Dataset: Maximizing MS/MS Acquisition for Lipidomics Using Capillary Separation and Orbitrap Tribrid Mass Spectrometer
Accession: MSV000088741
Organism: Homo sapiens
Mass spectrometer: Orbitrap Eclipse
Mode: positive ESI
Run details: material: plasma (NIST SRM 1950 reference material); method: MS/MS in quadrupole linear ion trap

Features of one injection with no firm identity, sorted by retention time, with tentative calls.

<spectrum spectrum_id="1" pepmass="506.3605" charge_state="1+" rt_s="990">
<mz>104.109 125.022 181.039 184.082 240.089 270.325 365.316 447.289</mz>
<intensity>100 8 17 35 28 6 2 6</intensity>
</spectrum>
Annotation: Best ion formula, uncertain: C26H53NO6P+.

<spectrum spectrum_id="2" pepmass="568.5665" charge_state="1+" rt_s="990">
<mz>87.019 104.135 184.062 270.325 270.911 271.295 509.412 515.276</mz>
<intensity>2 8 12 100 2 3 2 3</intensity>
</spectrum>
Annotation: Best ion formula, uncertain: C36H74NO3+. Much of the strong signal is not assigned to this ion.

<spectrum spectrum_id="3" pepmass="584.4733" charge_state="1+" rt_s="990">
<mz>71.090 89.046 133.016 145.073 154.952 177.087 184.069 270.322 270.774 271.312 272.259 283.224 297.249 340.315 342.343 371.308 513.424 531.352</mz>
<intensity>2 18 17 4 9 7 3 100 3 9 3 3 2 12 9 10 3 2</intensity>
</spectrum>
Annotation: Composition C30H66NO9+; not identified further. This scan alone may not settle the call. Much of the strong signal is not assigned to this ion.

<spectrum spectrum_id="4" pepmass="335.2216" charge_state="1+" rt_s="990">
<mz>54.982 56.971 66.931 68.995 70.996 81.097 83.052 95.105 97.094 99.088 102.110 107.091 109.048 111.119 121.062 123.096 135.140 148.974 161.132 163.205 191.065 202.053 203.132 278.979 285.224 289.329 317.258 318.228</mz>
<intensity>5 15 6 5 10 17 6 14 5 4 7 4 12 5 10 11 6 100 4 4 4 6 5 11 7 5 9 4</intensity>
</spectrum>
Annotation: Best ion formula, uncertain: C20H31O4+. Much of the strong signal is not assigned to this ion.

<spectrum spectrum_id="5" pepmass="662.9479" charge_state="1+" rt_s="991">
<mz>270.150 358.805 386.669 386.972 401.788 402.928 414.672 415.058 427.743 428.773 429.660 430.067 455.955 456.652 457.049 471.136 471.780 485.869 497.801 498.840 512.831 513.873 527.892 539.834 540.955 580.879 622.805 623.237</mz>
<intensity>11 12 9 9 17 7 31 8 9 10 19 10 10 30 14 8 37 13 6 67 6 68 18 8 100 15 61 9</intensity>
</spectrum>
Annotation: Reads as inorganic or metal-containing ion.

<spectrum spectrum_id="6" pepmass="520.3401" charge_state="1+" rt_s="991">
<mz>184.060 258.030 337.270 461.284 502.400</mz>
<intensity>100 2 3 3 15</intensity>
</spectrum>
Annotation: Best ion formula, uncertain: C26H51NO7P+. This scan alone may not settle the call.
Fragment ions: 184.060: C8H10NO4+

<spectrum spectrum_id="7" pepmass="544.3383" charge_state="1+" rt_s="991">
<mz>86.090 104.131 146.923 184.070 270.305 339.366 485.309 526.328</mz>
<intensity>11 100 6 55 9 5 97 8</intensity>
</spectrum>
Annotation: Best ion formula, uncertain: C26H52NNaO7P+. This scan alone may not settle the call. Much of the strong signal is not assigned to this ion.

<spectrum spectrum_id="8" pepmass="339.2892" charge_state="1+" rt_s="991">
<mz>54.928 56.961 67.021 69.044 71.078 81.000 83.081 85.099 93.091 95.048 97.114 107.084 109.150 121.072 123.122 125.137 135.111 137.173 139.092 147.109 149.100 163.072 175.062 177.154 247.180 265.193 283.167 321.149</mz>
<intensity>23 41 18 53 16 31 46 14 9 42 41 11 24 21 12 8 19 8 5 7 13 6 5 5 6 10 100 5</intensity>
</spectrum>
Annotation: Best ion formula, uncertain: C21H39O3+. This scan alone may not settle the call. Much of the strong signal is not assigned to this ion.
